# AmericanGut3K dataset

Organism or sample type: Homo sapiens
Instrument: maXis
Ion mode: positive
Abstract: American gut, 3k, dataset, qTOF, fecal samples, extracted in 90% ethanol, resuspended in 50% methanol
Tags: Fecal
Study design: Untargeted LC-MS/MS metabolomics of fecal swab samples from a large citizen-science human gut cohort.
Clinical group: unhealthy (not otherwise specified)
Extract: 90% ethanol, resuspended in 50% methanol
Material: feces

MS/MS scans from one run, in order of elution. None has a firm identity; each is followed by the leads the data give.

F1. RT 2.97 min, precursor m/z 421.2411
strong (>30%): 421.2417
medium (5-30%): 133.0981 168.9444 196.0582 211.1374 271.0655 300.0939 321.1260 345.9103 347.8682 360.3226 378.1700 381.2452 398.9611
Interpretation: Best ion formula, uncertain: C18H38NaO9+. This ion alone may not settle the call.

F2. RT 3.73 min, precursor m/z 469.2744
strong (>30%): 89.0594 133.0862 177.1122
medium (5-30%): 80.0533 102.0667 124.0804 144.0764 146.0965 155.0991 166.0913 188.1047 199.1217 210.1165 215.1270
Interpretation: Fragments with one fitting formula: 146.0965 C10H12N+, 133.0862 C6H13O3+, 89.0594 C4H9O2+. Possible markers: 133.0862 (polyethylene glycol unit), 89.0594 (polyethylene glycol unit).

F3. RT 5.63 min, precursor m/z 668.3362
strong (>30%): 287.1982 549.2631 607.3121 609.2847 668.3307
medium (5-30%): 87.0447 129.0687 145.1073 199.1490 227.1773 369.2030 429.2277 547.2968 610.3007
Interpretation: Fragments with one fitting formula: 145.1073 C5H13N4O+, 87.0447 C4H7O2+.

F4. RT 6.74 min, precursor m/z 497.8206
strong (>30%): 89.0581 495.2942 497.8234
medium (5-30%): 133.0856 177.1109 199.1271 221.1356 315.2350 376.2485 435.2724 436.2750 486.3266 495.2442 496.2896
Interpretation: No annotation.

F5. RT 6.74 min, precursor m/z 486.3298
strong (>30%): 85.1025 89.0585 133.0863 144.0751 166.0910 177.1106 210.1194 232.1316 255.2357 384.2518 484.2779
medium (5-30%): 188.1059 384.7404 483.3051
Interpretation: Fragments with one fitting formula: 133.0863 C6H13O3+, 89.0585 C4H9O2+. Possible markers: 133.0863 (polyethylene glycol unit), 89.0585 (polyethylene glycol unit).

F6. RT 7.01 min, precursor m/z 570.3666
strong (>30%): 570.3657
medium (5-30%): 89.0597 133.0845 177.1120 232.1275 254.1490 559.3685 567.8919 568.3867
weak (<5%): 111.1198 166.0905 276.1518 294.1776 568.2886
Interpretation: Fragments with one fitting formula: 89.0597 C4H9O2+. Possible markers: 89.0597 (polyethylene glycol unit).

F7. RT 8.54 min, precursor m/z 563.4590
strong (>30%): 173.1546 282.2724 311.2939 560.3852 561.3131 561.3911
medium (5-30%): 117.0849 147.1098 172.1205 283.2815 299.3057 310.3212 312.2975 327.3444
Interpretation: Unknown.

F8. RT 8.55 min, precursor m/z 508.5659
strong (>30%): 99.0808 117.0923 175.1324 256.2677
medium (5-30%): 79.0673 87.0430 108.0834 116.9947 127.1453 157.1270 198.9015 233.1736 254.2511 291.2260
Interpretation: Fragments with one fitting formula: 99.0808 C6H11O+, 87.0430 C4H7O2+.

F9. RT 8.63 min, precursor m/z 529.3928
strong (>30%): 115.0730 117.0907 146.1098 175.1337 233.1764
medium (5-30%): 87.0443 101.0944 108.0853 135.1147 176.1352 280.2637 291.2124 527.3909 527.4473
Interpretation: Fragments with one fitting formula: 87.0443 C4H7O2+.

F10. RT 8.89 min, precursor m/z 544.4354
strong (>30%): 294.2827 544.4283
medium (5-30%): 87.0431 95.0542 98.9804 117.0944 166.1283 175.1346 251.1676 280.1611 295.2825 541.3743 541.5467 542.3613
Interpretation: Fragments with one fitting formula: 87.0431 C4H7O2+.

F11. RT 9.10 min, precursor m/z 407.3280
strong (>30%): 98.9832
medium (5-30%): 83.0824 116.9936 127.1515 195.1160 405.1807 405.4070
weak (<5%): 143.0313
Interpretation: Best ion formula, uncertain: C22H48O4P+. Likely class: Organic phosphoric acids and derivatives. Confidence 0.73.
Annotated peaks: 98.9832 H4O4P+
Candidates for C22H47O4P [M+H]+, with the chance of each: diundecyl hydrogen phosphate, CCCCCCCCCCCOP(=O)(O)OCCCCCCCCCCC, p=10%; docosyl dihydrogen phosphate, CCCCCCCCCCCCCCCCCCCCCCOP(=O)(O)O, p=4%; something else, p=86%

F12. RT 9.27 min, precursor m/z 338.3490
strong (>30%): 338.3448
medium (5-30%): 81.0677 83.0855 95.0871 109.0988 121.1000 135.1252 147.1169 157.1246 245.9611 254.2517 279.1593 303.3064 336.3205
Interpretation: Fragments with one fitting formula: 83.0855 C6H11+.

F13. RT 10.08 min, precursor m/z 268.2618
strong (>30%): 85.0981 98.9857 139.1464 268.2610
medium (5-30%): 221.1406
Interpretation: Best ion formula, uncertain: C17H34NO+. A better scan would help confirm this. Some main peaks are unassigned, so the spectrum may be mixed.
